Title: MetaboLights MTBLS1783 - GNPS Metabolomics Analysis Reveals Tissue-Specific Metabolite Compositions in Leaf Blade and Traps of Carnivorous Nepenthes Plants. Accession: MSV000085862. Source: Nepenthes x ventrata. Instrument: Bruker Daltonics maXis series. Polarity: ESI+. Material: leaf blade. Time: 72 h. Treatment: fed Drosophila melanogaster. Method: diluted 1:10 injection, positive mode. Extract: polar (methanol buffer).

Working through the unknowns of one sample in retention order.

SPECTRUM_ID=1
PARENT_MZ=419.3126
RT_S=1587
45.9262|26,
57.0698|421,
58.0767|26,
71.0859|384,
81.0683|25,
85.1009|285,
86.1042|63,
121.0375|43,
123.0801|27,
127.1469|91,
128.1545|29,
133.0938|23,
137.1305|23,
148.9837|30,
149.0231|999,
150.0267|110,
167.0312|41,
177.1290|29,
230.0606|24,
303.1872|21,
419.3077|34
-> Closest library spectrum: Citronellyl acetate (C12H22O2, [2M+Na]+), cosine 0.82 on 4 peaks; too weak to name it. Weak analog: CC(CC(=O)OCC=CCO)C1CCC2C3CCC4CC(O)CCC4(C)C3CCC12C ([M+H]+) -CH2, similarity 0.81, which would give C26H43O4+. Fragments with one fitting formula: 127.1469 C9H19+, 85.1009 C6H13+, 71.0859 C5H11+, 57.0698 C4H9+.

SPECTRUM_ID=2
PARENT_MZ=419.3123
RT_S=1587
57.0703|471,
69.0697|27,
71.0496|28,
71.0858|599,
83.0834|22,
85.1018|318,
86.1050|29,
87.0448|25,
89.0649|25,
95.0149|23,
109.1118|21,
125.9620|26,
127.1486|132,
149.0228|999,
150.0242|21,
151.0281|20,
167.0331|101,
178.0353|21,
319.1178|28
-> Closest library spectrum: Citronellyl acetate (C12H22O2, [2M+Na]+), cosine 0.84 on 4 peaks; too weak to name it. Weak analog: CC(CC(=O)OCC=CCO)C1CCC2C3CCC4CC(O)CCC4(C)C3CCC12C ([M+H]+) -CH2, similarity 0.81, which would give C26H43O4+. Ranked ion formulas (unconfirmed): C26H43O4+ (score 0.67, explains 71%). Assuming C26H43O4+: main product ions: 167.0331 C8H7O4+, 149.0228 C8H5O3+, 127.1486 C9H19+, 85.1018 C6H13+, 71.0858 C5H11+, 57.0703 C4H9+.

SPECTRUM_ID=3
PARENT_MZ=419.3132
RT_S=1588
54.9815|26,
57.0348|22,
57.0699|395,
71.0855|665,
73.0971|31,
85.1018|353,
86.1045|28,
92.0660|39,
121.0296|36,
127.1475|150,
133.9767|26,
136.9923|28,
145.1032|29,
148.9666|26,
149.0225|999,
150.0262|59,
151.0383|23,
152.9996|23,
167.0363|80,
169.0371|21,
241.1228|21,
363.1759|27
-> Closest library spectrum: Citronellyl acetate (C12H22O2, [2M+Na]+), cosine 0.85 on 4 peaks; too weak to name it. Fragments with one fitting formula: 127.1475 C9H19+, 85.1018 C6H13+, 71.0855 C5H11+, 57.0699 C4H9+.

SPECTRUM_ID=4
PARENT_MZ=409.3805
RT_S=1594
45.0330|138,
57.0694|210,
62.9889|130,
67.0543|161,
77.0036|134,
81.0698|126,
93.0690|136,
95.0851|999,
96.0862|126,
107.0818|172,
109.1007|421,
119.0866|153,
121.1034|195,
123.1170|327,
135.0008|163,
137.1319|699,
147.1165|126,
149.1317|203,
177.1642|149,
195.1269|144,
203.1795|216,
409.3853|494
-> Best ion formula, uncertain: C30H49+. Confidence 0.83.
Peaks:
- 409.3853: C30H49+ (precursor)
- 203.1795: C15H23+
- 177.1642: C13H21+
- 149.1317: C11H17+
- 147.1165: C11H15+
- 137.1319: C10H17+
- 123.1170: C9H15+
- 109.1007: C8H13+
- 95.0851: C7H11+
- 93.0690: C7H9+
- 81.0698: C6H9+
- 67.0543: C5H7+
- 57.0694: C4H9+

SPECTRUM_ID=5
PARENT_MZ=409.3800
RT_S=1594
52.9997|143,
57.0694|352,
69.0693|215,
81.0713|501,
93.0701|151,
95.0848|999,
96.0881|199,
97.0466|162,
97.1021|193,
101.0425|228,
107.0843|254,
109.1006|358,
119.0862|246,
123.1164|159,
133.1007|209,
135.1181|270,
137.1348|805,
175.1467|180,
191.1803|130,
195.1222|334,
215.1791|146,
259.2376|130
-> Composition C30H49+; not identified further.

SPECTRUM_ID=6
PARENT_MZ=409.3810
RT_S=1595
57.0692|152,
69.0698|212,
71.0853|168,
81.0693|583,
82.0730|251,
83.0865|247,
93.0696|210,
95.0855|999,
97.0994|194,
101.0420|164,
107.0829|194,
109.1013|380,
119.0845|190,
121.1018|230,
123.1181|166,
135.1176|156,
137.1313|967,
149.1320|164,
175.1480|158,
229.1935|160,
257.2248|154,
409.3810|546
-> Ion C30H49+, likely [M+H-H2O]+ of C30H50O; structure open. This scan alone may not settle the call. Confidence 0.78.
Peaks:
- 409.3810: C30H49+ (precursor)
- 257.2248: C19H29+
- 229.1935: C17H25+
- 175.1480: C13H19+
- 149.1320: C11H17+
- 137.1313: C10H17+
- 135.1176: C10H15+
- 121.1018: C9H13+
- 119.0845: C9H11+
- 109.1013: C8H13+
- 95.0855: C7H11+
- 93.0696: C7H9+
- 83.0865: C6H11+
- 81.0693: C6H9+
- 71.0853: C5H11+
- 69.0698: C5H9+
- 57.0692: C4H9+

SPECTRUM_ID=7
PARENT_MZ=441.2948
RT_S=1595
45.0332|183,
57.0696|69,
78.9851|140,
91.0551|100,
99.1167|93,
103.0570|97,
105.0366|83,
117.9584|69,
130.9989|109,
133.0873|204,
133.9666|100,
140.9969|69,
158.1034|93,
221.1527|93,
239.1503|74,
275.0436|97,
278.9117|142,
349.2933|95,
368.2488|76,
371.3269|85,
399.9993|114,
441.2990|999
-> Best ion formula, uncertain: C28H41O4+. This scan alone may not settle the call.

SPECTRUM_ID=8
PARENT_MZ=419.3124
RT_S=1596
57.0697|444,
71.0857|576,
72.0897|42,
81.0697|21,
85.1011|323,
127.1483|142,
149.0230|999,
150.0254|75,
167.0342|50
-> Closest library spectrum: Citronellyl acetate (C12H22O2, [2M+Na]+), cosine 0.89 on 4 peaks; too weak to name it. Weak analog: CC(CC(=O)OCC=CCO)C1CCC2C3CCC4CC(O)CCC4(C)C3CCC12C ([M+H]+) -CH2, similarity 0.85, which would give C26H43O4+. Ranked ion formulas (unconfirmed): C26H43O4+ (score 0.67, explains 73%). Assuming C26H43O4+: assigned ions: 167.0342 C8H7O4+, 149.0230 C8H5O3+, 127.1483 C9H19+, 85.1011 C6H13+, 71.0857 C5H11+, 57.0697 C4H9+.
